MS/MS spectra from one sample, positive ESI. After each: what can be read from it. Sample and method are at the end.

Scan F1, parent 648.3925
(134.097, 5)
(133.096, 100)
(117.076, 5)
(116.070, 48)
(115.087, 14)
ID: Fragments with one fitting formula: 133.096 C5H13N2O2+, 116.070 C5H10NO2+, 115.087 C5H11N2O+. tR 3.9 min.

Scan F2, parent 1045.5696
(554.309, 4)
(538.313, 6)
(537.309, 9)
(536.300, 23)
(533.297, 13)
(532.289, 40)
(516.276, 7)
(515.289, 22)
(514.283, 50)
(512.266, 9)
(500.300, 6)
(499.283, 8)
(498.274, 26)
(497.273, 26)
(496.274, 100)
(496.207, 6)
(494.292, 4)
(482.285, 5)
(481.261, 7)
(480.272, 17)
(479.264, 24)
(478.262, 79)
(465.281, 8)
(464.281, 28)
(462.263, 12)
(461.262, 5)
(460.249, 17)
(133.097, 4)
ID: Best ion formula, uncertain: C52H89N2O15S2+. This ion alone may not settle the call. (p = 0.52). tR 4.0 min.

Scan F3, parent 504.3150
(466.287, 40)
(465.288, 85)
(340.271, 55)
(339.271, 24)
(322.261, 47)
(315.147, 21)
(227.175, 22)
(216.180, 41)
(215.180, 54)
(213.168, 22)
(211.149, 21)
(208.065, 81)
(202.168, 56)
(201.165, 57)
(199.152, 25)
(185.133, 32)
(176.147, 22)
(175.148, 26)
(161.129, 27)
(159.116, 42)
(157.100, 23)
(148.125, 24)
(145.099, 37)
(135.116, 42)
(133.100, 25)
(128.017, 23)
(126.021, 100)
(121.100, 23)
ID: Fragments with one fitting formula: 159.116 C12H15+, 157.100 C12H13+, 133.100 C10H13+. tR 4.8 min.

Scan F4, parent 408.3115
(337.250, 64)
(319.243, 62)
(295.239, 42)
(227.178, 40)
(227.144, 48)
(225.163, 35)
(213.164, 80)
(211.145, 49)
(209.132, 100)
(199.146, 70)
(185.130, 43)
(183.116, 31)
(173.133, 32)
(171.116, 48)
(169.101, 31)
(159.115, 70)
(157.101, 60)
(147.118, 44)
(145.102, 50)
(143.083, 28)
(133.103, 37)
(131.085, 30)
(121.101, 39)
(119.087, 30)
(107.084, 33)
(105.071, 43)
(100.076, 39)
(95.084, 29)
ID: [M+H]+ of C24H41NO4; best candidate, uncertain: CC(CCC(N)=O)C1CCC2C3C(O)CC4CC(O)CCC4(C)C3CC(O)C12C. Likely class: Steroids and steroid derivatives. (p = 0.67). tR 5.0 min.
Possible structures for C24H41NO4 [M+H]+ (probability): CC(CCC(N)=O)C1CCC2C3C(O)CC4CC(O)CCC4(C)C3CC(O)C12C (0.67); CC(CCC(=O)O)C1CCC2C3C(O)CC4CC(N)CCC4(C)C3CC(O)C12C (0.03); other (0.30)
Peaks: 337.250 C24H33O+; 319.243 C24H31+; 295.239 C22H31+; 213.164 C16H21+; 209.132 C16H17+; 183.116 C14H15+; 171.116 C13H15+; 169.101 C13H13+; 157.101 C12H13+; 145.102 C11H13+; 131.085 C10H11+; 121.101 C9H13+; 107.084 C8H11+; 100.076 C5H10NO+; 95.084 C7H11+

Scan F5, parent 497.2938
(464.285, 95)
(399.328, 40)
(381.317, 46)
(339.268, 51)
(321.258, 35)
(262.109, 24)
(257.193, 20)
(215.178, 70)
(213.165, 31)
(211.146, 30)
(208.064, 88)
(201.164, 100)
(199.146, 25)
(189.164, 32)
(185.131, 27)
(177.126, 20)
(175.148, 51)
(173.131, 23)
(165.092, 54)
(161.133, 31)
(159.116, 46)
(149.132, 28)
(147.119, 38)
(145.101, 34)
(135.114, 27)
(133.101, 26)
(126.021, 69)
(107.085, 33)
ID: Neutral losses: C6H8O6 to 321.258. Fragments with one fitting formula: 165.092 C10H13O2+, 161.133 C12H17+, 159.116 C12H15+, 149.132 C11H17+, 145.101 C11H13+, 133.101 C10H13+. tR 5.1 min.

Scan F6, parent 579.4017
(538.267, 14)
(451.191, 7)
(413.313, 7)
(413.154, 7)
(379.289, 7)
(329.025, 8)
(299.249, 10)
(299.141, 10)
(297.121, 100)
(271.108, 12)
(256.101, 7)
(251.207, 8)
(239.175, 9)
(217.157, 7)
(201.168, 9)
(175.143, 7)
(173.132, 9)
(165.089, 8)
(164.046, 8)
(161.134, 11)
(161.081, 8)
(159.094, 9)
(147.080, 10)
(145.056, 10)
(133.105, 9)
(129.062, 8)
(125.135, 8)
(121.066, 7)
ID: Fragments with one fitting formula: 173.132 C13H17+, 121.066 C8H9O+. tR 5.4 min.

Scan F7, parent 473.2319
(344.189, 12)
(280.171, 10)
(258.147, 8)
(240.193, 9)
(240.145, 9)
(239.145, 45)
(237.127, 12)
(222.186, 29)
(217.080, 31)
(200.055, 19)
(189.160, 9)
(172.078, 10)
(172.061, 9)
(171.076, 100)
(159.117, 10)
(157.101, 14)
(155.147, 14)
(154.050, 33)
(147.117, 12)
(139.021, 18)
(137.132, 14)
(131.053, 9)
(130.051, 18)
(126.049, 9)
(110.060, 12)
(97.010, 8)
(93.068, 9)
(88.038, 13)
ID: Neutral losses: C5H7NO3 to 344.189. Fragments with one fitting formula: 159.117 C12H15+, 157.101 C12H13+, 147.117 C11H15+, 137.132 C10H17+. Ranked ion formulas (unconfirmed): C22H37N2O7S+ (92% of fragment height). tR 5.5 min.

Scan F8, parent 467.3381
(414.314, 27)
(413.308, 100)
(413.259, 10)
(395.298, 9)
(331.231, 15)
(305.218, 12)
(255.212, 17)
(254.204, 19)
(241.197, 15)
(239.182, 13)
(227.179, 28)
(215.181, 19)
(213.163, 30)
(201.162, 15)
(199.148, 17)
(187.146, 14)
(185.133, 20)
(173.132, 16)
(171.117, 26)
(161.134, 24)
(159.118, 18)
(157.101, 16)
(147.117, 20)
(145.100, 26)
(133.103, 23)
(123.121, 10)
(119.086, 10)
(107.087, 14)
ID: Composition C27H47O6+; not identified further. tR 5.5 min.

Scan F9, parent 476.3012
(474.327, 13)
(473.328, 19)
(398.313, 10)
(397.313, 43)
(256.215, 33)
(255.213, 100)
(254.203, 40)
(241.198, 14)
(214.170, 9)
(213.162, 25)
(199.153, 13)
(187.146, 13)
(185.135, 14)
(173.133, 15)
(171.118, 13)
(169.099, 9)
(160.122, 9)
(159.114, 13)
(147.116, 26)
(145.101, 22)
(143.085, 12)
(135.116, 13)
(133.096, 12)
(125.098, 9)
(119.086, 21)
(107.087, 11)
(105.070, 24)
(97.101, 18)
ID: Best ion formula, uncertain: C27H42NO6+. tR 5.6 min.

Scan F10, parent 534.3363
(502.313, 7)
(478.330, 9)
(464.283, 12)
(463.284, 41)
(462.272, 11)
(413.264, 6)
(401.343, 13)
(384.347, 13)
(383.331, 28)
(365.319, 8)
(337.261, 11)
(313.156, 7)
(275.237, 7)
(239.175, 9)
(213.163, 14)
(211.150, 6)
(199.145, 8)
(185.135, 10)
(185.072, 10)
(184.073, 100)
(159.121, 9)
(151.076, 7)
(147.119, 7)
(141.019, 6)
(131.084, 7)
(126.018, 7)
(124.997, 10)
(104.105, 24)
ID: No annotation. tR 5.8 min.

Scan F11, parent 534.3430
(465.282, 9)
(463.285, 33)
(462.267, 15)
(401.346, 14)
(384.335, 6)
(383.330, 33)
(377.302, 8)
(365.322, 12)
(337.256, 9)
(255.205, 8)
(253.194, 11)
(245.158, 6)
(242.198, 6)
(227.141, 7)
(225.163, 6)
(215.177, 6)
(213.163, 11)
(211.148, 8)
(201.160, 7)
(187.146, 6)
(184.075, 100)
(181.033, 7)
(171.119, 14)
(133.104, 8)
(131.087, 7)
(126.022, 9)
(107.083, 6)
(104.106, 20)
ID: Fragments with one fitting formula: 104.106 C5H14NO+. Often a marker: 104.106 (choline); isomers are possible. tR 5.8 min.

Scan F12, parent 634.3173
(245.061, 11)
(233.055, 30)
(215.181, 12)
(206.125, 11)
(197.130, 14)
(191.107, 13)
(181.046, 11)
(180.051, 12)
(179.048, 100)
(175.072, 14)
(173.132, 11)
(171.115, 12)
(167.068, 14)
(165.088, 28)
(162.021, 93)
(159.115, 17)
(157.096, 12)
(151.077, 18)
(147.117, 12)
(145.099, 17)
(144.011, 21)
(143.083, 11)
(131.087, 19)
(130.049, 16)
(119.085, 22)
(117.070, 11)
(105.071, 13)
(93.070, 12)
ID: Best ion formula, uncertain: C32H48N3O8S+. Likely class: Carboxylic acids and derivatives. (p = 0.69). tR 5.9 min.
Peaks: 233.055 C11H9N2O4+; 215.181 C13H27S+; 191.107 C12H15O2+; 181.046 C4H9N2O6+; 175.072 C6H11N2O4+; 173.132 C13H17+; 165.088 C8H11N3O+•; 162.021 C5H8NO3S+; 159.115 C12H15+; 157.096 C7H13N2O2+; 151.077 C6H15O2S+; 147.117 C11H15+; 144.011 C5H6NO2S+; 130.049 C5H8NO3+; 119.085 C9H11+; 117.070 C9H9+; 105.071 C8H9+; 93.070 C7H9+

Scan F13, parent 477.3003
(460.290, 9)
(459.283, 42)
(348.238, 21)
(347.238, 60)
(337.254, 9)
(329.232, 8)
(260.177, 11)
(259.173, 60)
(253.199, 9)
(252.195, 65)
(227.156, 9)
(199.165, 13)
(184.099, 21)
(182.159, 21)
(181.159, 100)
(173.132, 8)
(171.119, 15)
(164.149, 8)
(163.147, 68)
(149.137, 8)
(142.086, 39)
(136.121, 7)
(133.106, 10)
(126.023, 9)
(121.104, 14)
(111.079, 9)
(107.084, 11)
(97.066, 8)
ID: Best ion formula, uncertain: C23H45N2O6S+. (p = 0.56). tR 5.9 min.
Peaks: 337.254 C21H37OS+; 329.232 C18H33O5+; 259.173 C14H27O2S+; 252.195 C15H26NO2+; 227.156 C12H23N2S+; 184.099 C12H12N2+•; 181.159 C12H21O+; 173.132 C13H17+; 171.119 C10H19S+; 163.147 C12H19+; 142.086 C7H12NO2+; 111.079 C7H11O+

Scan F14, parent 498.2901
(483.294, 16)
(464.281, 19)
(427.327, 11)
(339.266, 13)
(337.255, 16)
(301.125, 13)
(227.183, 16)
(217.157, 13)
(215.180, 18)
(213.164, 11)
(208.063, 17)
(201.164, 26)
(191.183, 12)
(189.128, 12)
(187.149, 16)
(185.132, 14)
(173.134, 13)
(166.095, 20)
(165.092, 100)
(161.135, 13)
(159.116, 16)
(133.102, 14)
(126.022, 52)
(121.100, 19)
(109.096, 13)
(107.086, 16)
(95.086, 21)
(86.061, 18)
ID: Best ion formula, uncertain: C26H44NO6S+. Likely class: Steroids and steroid derivatives. (p = 0.80). tR 5.9 min.
Peaks: 339.266 C24H35O+; 337.255 C21H37OS+; 227.183 C14H27S+; 217.157 C15H21O+; 215.180 C16H23+; 213.164 C16H21+; 208.063 C7H14NO4S+; 201.164 C15H21+; 189.128 C13H17O+; 187.149 C14H19+; 185.132 C14H17+; 173.134 C10H21S+; 161.135 C9H21S+; 159.116 C12H15+; 126.022 C2H8NO3S+; 121.100 C9H13+; 107.086 C8H11+; 95.086 C7H11+

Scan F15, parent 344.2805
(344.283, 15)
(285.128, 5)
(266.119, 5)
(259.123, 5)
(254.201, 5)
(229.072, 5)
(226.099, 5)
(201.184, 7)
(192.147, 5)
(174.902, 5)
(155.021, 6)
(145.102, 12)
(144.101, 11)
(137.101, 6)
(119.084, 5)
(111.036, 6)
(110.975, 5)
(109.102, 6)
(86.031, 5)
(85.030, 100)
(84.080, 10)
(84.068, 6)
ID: Composition C19H38NO4+; not identified further. tR 6.0 min.

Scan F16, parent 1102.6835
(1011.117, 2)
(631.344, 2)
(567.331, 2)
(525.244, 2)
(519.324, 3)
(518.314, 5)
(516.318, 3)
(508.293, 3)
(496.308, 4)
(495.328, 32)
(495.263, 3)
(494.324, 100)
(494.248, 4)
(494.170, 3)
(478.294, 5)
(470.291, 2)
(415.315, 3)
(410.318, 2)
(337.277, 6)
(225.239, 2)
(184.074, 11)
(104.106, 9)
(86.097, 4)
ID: Best ion formula, uncertain: C54H103N3NaO14P2+. This ion alone may not settle the call. (p = 0.62). tR 6.3 min.
Peaks: 104.106 C5H14NO+

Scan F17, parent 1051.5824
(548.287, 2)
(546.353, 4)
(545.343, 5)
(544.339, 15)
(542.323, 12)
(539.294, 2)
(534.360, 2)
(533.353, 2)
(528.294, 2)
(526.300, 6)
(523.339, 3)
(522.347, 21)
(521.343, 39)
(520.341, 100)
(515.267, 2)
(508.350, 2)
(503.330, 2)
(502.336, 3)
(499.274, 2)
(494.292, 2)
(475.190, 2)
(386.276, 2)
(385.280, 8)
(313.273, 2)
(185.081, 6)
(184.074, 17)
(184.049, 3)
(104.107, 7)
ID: Best ion formula, uncertain: C50H87N2O21+. Much of the strong signal is not assigned to this ion. tR 6.4 min.

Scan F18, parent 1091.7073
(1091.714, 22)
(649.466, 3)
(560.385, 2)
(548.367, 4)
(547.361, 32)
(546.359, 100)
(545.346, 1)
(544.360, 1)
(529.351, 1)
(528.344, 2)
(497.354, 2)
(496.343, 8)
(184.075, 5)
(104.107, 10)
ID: Composition C56H105N2O14P2+; not identified further. This ion alone may not settle the call. Much of the strong signal is not assigned to this ion. tR 6.7 min.

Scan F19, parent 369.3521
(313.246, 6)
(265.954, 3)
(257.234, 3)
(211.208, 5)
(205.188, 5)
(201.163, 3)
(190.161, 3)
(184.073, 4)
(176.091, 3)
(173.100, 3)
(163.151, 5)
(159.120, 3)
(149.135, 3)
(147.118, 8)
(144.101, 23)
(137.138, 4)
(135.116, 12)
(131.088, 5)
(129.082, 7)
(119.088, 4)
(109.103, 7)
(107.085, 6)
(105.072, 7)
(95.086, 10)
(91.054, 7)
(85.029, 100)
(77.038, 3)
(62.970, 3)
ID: Fragments with one fitting formula: 107.085 C8H11+, 95.086 C7H11+, 91.054 C7H7+, 85.029 C4H5O2+. tR 6.8 min.

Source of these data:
Organism or sample type: Mus musculus
Instrument: maXis
Method: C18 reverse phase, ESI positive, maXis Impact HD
Extract: methanol-water (7:3)
Background: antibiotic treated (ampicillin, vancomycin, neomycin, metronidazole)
Treatment: gavage of Taurocholic acid
Material: gall bladder
Health: healthy
Data set: Antibiotic Mice All Tissue
